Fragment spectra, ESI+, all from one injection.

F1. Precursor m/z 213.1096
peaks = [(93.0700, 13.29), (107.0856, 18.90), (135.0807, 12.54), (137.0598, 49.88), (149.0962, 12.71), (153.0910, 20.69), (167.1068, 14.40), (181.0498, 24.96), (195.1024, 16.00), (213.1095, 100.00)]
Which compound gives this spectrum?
The ion is C9H18NaO4+. This ion alone may not settle the call. Observed at 5.6 min.

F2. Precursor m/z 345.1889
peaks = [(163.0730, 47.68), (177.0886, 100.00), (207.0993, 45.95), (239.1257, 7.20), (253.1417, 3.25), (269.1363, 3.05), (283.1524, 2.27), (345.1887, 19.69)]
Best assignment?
Ion formula probably C15H30NaO7+. This ion alone may not settle the call. Observed at 5.9 min.
Annotated peaks: 345.1887: precursor | 239.1257: C11H20NaO4+ (loss of C4H10O3)

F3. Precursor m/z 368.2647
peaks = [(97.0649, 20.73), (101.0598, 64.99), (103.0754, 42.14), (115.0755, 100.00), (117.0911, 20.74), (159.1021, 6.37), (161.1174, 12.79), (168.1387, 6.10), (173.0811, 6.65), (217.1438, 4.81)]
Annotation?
C17H38NO7+; most likely C17H34O7 as [M+NH4]+. No structure assigned. Observed at 5.7 min.
Annotated peaks: 173.0811: C8H13O4+ (loss of C9H25NO3) | 168.1387: C10H18NO+ | 161.1174: C8H17O3+ | 159.1021: C8H15O3+ | 117.0911: C6H13O2+ | 115.0755: C6H11O2+ | 103.0754: C5H11O2+ | 101.0598: C5H9O2+ | 97.0649: C6H9O+

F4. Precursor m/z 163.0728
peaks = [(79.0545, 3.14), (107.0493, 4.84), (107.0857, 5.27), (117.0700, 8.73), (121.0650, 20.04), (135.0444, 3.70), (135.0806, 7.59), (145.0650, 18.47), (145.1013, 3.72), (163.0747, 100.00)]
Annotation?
Low-mass fragments fit 121.0650 C8H9O+, 107.0857 C8H11+, 107.0493 C7H7O+, 79.0545 C6H7+. No formula scored well. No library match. Observed at 5.8 min.

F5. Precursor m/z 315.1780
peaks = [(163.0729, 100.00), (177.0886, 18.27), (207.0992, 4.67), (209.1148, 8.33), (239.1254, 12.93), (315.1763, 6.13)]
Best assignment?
C14H28NaO6+; most likely C14H28O6 as [M+Na]+. No structure assigned. This ion alone may not settle the call. Observed at 5.8 min.
Annotated peaks: 315.1763: precursor | 239.1254: C11H20NaO4+ (loss of C3H8O2) | 209.1148: C10H18NaO3+ (loss of C4H10O3)

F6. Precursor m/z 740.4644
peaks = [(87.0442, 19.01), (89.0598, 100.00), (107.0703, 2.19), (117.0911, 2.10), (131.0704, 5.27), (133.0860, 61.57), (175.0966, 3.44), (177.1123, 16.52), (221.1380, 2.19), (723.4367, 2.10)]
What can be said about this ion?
Likely HO-PEG16-OH, OCCOCCOCCOCCOCCOCCOCCOCCOCCOCCOCCOCCOCCOCCOCCOCCO (C32H66O17, [M+NH4]+). Likely class: Organooxygen compounds. Observed at 5.0 min.
Chance of each structure for C32H66O17 [M+NH4]+: HO-PEG16-OH, OCCOCCOCCOCCOCCOCCOCCOCCOCCOCCOCCOCCOCCOCCOCCOCCO, p=84% | none of these, p=16%
Annotated peaks: 177.1123: C8H17O4+ | 133.0860: C6H13O3+ | 131.0704: C6H11O3+ | 89.0598: C4H9O2+ | 87.0442: C4H7O2+

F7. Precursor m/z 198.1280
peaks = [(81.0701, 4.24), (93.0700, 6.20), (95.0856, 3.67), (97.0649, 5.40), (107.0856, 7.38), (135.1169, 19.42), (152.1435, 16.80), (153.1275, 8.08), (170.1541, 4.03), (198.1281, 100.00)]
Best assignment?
Low-mass fragments fit 93.0700 C7H9+. No formula scored well. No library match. Observed at 5.8 min.

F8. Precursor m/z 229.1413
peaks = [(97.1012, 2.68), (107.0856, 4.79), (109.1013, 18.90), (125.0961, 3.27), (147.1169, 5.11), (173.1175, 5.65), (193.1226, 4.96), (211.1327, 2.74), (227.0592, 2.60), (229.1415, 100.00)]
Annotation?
[M+Na]+ of C10H22O4; a weak lead is Triethylene glycol monobutyl ether, CCCCOCCOCCOCCO or something close to it. This ion alone may not settle the call. Observed at 5.3 min.
Annotated peaks: 229.1415: precursor | 173.1175: C9H17O3+ (loss of CH5NaO) | 125.0961: C8H13O+ (loss of C2H9NaO3) | 109.1013: C8H13+ (loss of C2H9NaO4) | 107.0856: C8H11+ (loss of C2H11NaO4) | 97.1012: C7H13+ (loss of C3H9NaO4)

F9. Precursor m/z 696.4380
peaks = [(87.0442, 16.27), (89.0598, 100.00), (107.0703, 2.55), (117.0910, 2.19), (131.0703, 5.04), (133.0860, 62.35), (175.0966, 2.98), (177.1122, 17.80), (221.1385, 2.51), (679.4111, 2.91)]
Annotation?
Likely HO-PEG15-OH, OCCOCCOCCOCCOCCOCCOCCOCCOCCOCCOCCOCCOCCOCCOCCO (C30H62O16, [M+NH4]+). Likely class: Organooxygen compounds. Observed at 4.9 min.
Chance of each structure for C30H62O16 [M+NH4]+: HO-PEG15-OH, OCCOCCOCCOCCOCCOCCOCCOCCOCCOCCOCCOCCOCCOCCOCCO, p=89% | none of these, p=11%
Annotated peaks: 177.1122: C8H17O4+ | 133.0860: C6H13O3+ | 131.0703: C6H11O3+ | 89.0598: C4H9O2+ | 87.0442: C4H7O2+

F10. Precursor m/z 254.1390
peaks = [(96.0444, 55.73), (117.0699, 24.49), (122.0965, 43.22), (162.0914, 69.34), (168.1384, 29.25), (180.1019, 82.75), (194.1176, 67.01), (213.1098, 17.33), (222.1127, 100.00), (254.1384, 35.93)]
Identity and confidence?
Ion formula probably C13H20NO4+. Observed at 5.4 min.
Annotated peaks: 254.1384: precursor | 222.1127: C12H16NO3+ (loss of CH4O) | 194.1176: C11H16NO2+ (loss of C2H4O2) | 180.1019: C10H14NO2+ (loss of C3H6O2) | 168.1384: C10H18NO+ (loss of C3H2O3) | 162.0914: C10H12NO+ (loss of C3H8O3) | 122.0965: C8H12N+ (loss of C5H8O4) | 117.0699: C9H9+ (loss of C4H11NO4) | 96.0444: C5H6NO+ (loss of C8H14O3)

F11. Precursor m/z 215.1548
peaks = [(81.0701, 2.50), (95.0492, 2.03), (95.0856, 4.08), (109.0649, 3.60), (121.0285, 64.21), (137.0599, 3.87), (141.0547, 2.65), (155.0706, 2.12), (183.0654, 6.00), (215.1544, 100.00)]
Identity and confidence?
Low-mass fragments fit 95.0856 C7H11+. No formula scored well. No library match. Observed at 5.8 min.

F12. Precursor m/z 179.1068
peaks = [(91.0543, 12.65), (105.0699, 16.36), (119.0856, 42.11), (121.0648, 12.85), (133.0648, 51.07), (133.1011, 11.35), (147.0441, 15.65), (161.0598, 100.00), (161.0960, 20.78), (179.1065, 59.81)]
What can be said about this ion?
The ion is C11H15O2+. Observed at 5.5 min.
Annotated peaks: 179.1065: precursor | 161.0960: C11H13O+ (loss of H2O) | 133.1011: C10H13+ (loss of CH2O2) | 133.0648: C9H9O+ (loss of C2H6O) | 121.0648: C8H9O+ (loss of C3H6O) | 119.0856: C9H11+ (loss of C2H4O2) | 105.0699: C8H9+ (loss of C3H6O2) | 91.0543: C7H7+ (loss of C4H8O2)

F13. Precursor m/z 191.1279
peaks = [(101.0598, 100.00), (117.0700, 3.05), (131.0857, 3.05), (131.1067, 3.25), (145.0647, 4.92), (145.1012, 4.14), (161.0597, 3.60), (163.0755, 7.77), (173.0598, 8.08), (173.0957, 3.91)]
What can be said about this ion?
C9H19O4+; most likely C9H18O4 as [M+H]+. No structure assigned. Observed at 5.5 min.
Chance of each structure for C9H18O4 [M+H]+: 1-(1-methoxypropan-2-yloxy)propan-2-yl acetate, COCC(C)OCC(C)OC(C)=O, p=11% | none of these, p=89%
Annotated peaks: 101.0598: C5H9O2+ (loss of C4H10O2)

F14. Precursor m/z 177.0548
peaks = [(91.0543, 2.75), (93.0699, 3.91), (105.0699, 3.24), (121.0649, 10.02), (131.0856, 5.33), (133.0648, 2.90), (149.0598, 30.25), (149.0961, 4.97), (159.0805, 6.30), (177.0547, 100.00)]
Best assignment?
The ion is C10H9O3+. This scan alone may not settle the call. Observed at 5.4 min.
Annotated peaks: 177.0547: precursor | 149.0598: C9H9O2+ (loss of CO) | 133.0648: C9H9O+ (loss of CO2) | 121.0649: C8H9O+ (loss of C2O2) | 105.0699: C8H9+ (loss of C2O3) | 93.0699: C7H9+ (loss of C3O3) | 91.0543: C7H7+ (loss of C3H2O3)

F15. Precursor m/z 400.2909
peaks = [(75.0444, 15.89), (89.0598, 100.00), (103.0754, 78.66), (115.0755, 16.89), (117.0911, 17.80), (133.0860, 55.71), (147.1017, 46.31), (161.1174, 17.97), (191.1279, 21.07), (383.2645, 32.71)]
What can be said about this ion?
C18H42NO8+; most likely C18H38O8 as [M+NH4]+. No structure assigned. Likely class: Organooxygen compounds. Observed at 5.2 min.
Annotated peaks: 383.2645: C18H39O8+ (loss of NH3) | 191.1279: C9H19O4+ | 161.1174: C8H17O3+ | 147.1017: C7H15O3+ | 133.0860: C6H13O3+ | 117.0911: C6H13O2+ | 115.0755: C6H11O2+ | 103.0754: C5H11O2+ | 89.0598: C4H9O2+ | 75.0444: C3H7O2+

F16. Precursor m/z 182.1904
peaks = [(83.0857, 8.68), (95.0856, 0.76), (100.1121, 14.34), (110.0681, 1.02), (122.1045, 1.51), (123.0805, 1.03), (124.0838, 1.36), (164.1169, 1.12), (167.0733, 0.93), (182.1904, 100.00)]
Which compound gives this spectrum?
Ion formula probably C12H24N+. This spectrum alone may not be enough to confirm it. Observed at 5.7 min.
Annotated peaks: 182.1904: precursor | 100.1121: C6H14N+ (loss of C6H10) | 95.0856: C7H11+ (loss of C5H13N) | 83.0857: C6H11+ (loss of C6H13N)

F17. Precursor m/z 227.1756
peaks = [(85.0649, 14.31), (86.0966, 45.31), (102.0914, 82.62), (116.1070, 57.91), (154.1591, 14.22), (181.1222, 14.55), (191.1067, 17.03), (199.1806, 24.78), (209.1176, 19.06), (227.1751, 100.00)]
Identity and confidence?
C12H23N2O2+; most likely C12H22N2O2 as [M+H]+. No structure assigned. Observed at 5.6 min.
Chance of each structure for C12H22N2O2 [M+H]+: Cyclo(L-leucyl-leucyl), CC(C)CC1NC(=O)C(CC(C)C)NC1=O, p=10% | none of these, p=90%
Annotated peaks: 227.1751: precursor | 199.1806: C11H23N2O+ (loss of CO) | 181.1222: C11H17O2+ (loss of CH6N2) | 154.1591: C10H20N+ (loss of C2H3NO2) | 116.1070: C6H14NO+ (loss of C6H9NO) | 102.0914: C5H12NO+ (loss of C7H11NO) | 86.0966: C5H12N+ (loss of C7H11NO2) | 85.0649: C5H9O+ (loss of C7H14N2O)

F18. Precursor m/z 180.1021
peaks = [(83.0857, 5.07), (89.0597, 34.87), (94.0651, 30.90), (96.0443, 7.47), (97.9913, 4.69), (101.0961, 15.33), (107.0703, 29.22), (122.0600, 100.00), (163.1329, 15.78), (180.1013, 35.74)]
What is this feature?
C10H14NO2+; most likely C10H13NO2 as [M+H]+. No structure assigned. Observed at 4.8 min.
Chance of each structure for C10H13NO2 [M+H]+: 3-(1,3-dioxan-2-yl)aniline, Nc1cccc(C2OCCCO2)c1, p=9% | 4-(4-aminophenyl)-4-hydroxybutan-2-one, CC(=O)CC(O)c1ccc(N)cc1, p=7% | none of these, p=84%
Annotated peaks: 180.1013: precursor | 122.0600: C7H8NO+ (loss of C3H6O) | 96.0443: C5H6NO+ (loss of C5H8O) | 94.0651: C6H8N+ (loss of C4H6O2) | 83.0857: C6H11+ (loss of C4H3NO2)

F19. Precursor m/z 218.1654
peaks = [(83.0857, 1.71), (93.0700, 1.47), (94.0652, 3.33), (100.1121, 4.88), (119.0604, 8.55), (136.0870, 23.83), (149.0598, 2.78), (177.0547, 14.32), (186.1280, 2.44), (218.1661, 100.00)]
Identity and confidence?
Ion formula probably C13H20N3+. Observed at 5.4 min.
Annotated peaks: 218.1661: precursor | 136.0870: C7H10N3+ (loss of C6H10) | 119.0604: C7H7N2+ (loss of C6H13N) | 100.1121: C6H14N+ (loss of C7H6N2) | 94.0652: C6H8N+ (loss of C7H12N2) | 93.0700: C7H9+ (loss of C6H11N3) | 83.0857: C6H11+ (loss of C7H9N3)

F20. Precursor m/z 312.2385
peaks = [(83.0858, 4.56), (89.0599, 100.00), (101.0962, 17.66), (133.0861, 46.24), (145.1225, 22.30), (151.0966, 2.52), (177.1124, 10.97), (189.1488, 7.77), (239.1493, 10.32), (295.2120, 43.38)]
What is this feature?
Likely 2-[2-[2-[2-(2-butoxyethoxy)ethoxy]ethoxy]ethoxy]ethanol, CCCCOCCOCCOCCOCCOCCO (C14H30O6, [M+NH4]+). Likely class: Organooxygen compounds. Observed at 5.9 min.
Chance of each structure for C14H30O6 [M+NH4]+: 2-[2-[2-[2-(2-butoxyethoxy)ethoxy]ethoxy]ethoxy]ethanol, CCCCOCCOCCOCCOCCOCCO, p=73% | none of these, p=27%
Annotated peaks: 295.2120: C14H31O6+ (loss of NH3) | 239.1493: C10H23O6+ (loss of C4H11N) | 145.1225: C8H17O2+ (loss of C6H17NO4) | 133.0861: C6H13O3+ (loss of C8H21NO3) | 101.0962: C6H13O+ | 89.0599: C4H9O2+ | 83.0858: C6H11+

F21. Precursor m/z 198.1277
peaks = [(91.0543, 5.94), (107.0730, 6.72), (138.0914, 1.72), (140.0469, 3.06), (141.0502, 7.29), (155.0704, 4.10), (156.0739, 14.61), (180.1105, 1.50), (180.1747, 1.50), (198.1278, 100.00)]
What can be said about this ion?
The ion is C14H16N+. Observed at 4.8 min.

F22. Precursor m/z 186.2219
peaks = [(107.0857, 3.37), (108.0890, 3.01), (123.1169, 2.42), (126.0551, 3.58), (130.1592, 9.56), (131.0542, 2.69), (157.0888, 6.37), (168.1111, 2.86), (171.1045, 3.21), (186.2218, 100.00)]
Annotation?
The ion is C12H28N+. Observed at 5.9 min.

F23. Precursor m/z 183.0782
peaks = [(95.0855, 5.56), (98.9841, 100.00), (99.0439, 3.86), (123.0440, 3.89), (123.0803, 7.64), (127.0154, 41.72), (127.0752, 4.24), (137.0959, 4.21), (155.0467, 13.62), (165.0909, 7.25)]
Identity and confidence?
C6H15O4P, seen as [M+H]+; assigned to Triethyl phosphate, CCOP(=O)(OCC)OCC. Likely class: Organic phosphoric acids and derivatives. This scan alone may not settle the call. Observed at 5.4 min.
Chance of each structure for C6H15O4P [M+H]+: Triethyl phosphate, CCOP(=O)(OCC)OCC, p=91% | none of these, p=9%
Annotated peaks: 155.0467: C4H12O4P+ (loss of C2H4) | 127.0154: C2H8O4P+ (loss of C4H8) | 98.9841: H4O4P+ (loss of C6H12)

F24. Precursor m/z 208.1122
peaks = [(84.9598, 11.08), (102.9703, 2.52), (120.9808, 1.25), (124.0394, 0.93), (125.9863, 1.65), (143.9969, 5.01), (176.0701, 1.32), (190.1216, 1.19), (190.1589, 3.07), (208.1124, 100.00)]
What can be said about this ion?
No formula scored well. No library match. Observed at 5.7 min.

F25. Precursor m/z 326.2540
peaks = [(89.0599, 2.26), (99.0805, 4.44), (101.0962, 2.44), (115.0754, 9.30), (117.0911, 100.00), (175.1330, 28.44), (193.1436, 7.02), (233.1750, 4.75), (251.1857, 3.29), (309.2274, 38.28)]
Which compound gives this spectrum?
[M+NH4]+ of C15H32O6; a weak lead is PPG (5), CC(O)COC(C)COC(C)COC(C)COC(C)CO or something close to it. Likely class: Organooxygen compounds. Observed at 5.4 min.
Chance of each structure for C15H32O6 [M+NH4]+: PPG (5), CC(O)COC(C)COC(C)COC(C)COC(C)CO, p=33% | OCCCOCCCOCCCOCCCOCCCO, p=22% | CC(O)COCC(C)OCC(C)OCC(C)OCC(C)O (in silico), p=6% | CC(O)COC(C)COCC(C)OCC(C)OCC(C)O, p=4% | CC(O)COCC(C)OC(C)COCC(C)OC(C)CO, p=3% | none of these, p=32%
Annotated peaks: 309.2274: C15H33O6+ (loss of NH3) | 233.1750: C12H25O4+ (loss of C3H11NO2) | 193.1436: C9H21O4+ (loss of C6H15NO2) | 175.1330: C9H19O3+ (loss of C6H17NO3) | 117.0911: C6H13O2+ | 115.0754: C6H11O2+ | 99.0805: C6H11O+

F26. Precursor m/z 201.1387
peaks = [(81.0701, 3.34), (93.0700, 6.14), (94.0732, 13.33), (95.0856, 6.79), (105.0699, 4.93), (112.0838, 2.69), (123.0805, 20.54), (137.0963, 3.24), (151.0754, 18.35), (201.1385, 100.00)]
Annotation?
Low-mass fragments fit 105.0699 C8H9+, 95.0856 C7H11+, 93.0700 C7H9+, 81.0701 C6H9+. No formula scored well. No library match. Observed at 5.1 min.

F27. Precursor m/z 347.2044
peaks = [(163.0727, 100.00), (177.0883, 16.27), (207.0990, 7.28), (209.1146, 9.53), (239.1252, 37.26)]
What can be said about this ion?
Tentatively COCNc1nc(N(COC)COC)nc(N(COC)COC)n1 (C13H26N6O5, [M+H]+). Likely class: Triazines. Observed at 5.7 min.
Chance of each structure for C13H26N6O5 [M+H]+: COCNc1nc(N(COC)COC)nc(N(COC)COC)n1, p=69% | none of these, p=31%
Annotated peaks: 177.0883: C7H9N6+ (loss of C6H18O5) | 163.0727: C6H7N6+ (loss of C7H20O5)

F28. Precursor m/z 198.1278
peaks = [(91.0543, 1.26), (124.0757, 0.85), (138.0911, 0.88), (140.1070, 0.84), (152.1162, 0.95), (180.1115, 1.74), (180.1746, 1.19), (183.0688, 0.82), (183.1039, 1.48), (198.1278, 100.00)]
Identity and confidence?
Ion formula probably C14H16N+. Observed at 5.2 min.

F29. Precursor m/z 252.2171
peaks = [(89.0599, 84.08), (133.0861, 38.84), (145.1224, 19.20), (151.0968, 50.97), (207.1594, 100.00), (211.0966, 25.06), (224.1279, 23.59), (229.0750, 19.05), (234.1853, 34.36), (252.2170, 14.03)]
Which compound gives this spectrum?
C12H30NO4+; most likely C12H26O4 as [M+NH4]+. No structure assigned. This scan alone may not settle the call. Observed at 5.3 min.
Annotated peaks: 252.2170: precursor | 207.1594: C10H23O4+ (loss of C2H7N) | 151.0968: C6H15O4+ (loss of C6H15N) | 133.0861: C6H13O3+ (loss of C6H17NO) | 89.0599: C4H9O2+ (loss of C8H21NO2)

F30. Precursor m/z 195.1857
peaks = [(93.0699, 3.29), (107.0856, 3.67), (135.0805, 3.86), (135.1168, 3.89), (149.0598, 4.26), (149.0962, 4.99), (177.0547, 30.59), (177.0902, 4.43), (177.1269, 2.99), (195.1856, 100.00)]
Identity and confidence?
Low-mass fragments fit 135.1168 C10H15+, 107.0856 C8H11+, 93.0699 C7H9+. No formula scored well. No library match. Observed at 5.4 min.

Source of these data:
Source given for the study: environmental samples
MS platform: Q Exactive
Sample: material: aerosol filter extract
Title: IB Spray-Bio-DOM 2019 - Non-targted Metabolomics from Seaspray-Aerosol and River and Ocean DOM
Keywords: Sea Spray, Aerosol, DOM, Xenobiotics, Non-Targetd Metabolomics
